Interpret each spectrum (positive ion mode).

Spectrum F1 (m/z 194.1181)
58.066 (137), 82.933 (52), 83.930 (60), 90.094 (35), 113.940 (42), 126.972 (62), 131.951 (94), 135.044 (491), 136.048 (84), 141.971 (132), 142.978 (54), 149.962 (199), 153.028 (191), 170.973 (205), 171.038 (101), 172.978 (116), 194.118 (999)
Ion formula C11H16NO2+; adduct and structure open. This scan alone may not settle the call. tR 0.0 min.

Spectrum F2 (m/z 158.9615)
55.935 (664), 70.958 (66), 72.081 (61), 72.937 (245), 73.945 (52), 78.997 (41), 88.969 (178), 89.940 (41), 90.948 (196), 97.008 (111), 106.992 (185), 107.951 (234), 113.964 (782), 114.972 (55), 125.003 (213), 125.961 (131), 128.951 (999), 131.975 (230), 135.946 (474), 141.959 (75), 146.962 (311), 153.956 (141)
Reads as inorganic or metal-containing ion. tR 0.1 min.

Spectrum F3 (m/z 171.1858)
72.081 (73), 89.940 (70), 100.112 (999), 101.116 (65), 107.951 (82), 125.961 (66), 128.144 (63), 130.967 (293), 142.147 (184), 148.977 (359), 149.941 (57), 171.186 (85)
C10H23N2+; most likely C10H22N2 as [M+H]+. No structure assigned. tR 0.1 min.
Peaks: m/z 72.081 C4H10N+; m/z 100.112 C6H14N+; m/z 128.144 C8H18N+; m/z 171.186 C10H23N2+ precursor
Candidates for C10H22N2 [M+H]+, with the chance of each: N,N,N',N'-tetraethylethene-1,2-diamine, CCN(C=CN(CC)CC)CC, p=17%; other, p=83%

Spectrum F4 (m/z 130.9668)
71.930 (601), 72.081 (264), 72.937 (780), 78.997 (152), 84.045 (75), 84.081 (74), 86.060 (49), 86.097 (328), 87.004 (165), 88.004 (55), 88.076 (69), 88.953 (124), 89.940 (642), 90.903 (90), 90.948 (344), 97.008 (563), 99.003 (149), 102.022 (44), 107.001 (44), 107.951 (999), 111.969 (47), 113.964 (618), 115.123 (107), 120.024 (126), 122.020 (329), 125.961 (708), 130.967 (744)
Reads as iron adduct ion (FeC2H5NO2+). tR 0.1 min.

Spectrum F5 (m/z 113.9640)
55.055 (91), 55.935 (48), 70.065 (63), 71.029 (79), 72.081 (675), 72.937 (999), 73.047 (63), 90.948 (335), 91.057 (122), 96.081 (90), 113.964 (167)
Reads as iron adduct ion (FeC2H4NO+). This scan alone may not settle the call. tR 0.1 min.

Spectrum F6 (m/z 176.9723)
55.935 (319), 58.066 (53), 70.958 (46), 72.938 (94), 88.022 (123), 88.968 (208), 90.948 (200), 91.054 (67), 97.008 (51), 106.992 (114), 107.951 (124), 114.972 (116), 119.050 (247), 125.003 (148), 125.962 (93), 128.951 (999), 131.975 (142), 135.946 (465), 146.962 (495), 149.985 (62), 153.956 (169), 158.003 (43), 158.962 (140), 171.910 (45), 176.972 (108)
Reads as inorganic or metal-containing ion. tR 0.1 min.

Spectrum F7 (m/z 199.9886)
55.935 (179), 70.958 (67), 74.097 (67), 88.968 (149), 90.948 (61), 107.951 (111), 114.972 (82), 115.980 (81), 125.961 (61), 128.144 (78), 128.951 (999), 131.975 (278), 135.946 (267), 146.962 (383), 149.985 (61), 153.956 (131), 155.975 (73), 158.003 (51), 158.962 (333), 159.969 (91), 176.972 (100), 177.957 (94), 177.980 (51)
Reads as inorganic or metal-containing ion. tR 0.1 min.

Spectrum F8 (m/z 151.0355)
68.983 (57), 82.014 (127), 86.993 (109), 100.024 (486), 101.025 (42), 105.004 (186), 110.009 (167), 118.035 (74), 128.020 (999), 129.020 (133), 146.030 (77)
Reads as magnesium adduct ion (MgC5H7N2O2+). tR 0.1 min.

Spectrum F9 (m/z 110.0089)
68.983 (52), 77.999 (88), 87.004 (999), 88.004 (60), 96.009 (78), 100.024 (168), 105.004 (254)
Reads as magnesium adduct ion (MgC3H4NO2+). tR 0.1 min.

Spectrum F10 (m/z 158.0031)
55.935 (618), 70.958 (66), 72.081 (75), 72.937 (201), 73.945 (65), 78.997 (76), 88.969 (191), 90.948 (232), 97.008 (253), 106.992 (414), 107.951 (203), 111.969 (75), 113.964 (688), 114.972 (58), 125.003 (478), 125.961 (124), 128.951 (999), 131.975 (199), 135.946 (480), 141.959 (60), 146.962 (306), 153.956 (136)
Reads as inorganic or metal-containing ion. tR 0.1 min.

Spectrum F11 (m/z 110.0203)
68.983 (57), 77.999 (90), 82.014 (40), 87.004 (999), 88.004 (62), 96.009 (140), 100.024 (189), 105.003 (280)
Reads as magnesium adduct ion (MgC2H4N3O+). tR 0.1 min.

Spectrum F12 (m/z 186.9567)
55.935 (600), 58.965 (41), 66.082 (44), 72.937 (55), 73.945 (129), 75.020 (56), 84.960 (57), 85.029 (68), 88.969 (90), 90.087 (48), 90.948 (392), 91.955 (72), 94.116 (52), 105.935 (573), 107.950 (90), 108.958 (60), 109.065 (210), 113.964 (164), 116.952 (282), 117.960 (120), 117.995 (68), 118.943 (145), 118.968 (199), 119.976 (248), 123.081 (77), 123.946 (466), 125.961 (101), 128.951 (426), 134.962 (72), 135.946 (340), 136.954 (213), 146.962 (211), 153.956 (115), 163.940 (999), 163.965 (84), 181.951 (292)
Reads as inorganic or metal-containing ion. tR 0.1 min.

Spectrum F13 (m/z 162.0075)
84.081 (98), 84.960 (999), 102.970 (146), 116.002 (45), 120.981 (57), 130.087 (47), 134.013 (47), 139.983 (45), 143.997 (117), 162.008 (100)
Reads as inorganic or metal-containing ion. tR 0.2 min.

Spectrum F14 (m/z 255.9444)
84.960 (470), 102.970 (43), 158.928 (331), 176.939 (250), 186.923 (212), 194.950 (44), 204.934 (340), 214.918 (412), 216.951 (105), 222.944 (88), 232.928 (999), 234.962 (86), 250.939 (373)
Reads as inorganic or metal-containing ion. tR 0.2 min.

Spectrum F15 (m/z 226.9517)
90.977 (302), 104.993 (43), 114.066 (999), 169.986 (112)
Reads as inorganic or metal-containing ion. This scan alone may not settle the call. tR 0.2 min.

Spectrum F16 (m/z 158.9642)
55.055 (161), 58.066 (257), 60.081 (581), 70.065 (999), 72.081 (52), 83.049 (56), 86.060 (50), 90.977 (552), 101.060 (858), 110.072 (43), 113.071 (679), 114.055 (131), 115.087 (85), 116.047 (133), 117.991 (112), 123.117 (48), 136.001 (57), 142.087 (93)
Reads as inorganic or metal-containing ion. This scan alone may not settle the call. tR 0.2 min.
